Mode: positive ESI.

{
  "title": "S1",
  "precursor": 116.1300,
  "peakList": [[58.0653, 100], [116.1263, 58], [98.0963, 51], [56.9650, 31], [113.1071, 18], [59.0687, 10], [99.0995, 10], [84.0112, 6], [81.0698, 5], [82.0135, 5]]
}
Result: By mass alone: 58.0653 C3H8N+. tR 1.1 min.

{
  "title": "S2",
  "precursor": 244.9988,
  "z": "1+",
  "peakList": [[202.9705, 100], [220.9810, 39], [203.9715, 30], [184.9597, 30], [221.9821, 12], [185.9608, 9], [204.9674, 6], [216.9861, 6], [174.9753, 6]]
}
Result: Reads as inorganic or metal-containing ion. tR 1.1 min.

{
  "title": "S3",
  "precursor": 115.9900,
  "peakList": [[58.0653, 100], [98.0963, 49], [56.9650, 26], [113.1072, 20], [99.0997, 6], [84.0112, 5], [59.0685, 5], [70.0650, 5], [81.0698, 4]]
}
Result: No annotation. tR 1.1 min.

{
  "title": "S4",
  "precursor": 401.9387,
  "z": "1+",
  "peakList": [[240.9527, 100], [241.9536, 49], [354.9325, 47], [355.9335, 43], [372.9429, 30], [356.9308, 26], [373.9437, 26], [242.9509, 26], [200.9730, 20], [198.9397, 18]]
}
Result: Neutral losses: CO to 373.9437, CH2O2 to 355.9335. tR 1.1 min.

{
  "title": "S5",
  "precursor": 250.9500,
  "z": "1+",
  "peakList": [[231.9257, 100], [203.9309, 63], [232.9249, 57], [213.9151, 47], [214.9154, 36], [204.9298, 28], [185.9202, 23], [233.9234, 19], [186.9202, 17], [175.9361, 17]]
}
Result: Reads as inorganic or metal-containing ion. tR 1.1 min.

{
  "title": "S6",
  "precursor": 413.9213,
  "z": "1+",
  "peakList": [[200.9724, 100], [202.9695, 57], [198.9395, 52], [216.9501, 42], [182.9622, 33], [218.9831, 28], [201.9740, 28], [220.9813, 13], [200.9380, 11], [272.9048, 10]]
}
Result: Reads as inorganic or metal-containing ion. tR 1.1 min.

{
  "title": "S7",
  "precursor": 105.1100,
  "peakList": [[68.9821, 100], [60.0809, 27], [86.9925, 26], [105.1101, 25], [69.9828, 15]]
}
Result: Ion formula probably C5H14NO+. What was isolated is the M+1 isotope of that ion. tR 1.2 min.

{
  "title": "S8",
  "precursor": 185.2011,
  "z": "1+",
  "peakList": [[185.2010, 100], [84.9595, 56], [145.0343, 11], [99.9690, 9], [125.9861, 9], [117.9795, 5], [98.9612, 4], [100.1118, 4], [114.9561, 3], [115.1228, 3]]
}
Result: By mass alone: 115.1228 C6H15N2+, 100.1118 C6H14N+. tR 1.2 min.

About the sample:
Listed for the study as a whole: Bacteria, Fungi
MS platform: Q Exactive Plus
Extract: ethanol swab extract
Method: reverse phase LC-MS/MS, Q Exactive Plus
Material: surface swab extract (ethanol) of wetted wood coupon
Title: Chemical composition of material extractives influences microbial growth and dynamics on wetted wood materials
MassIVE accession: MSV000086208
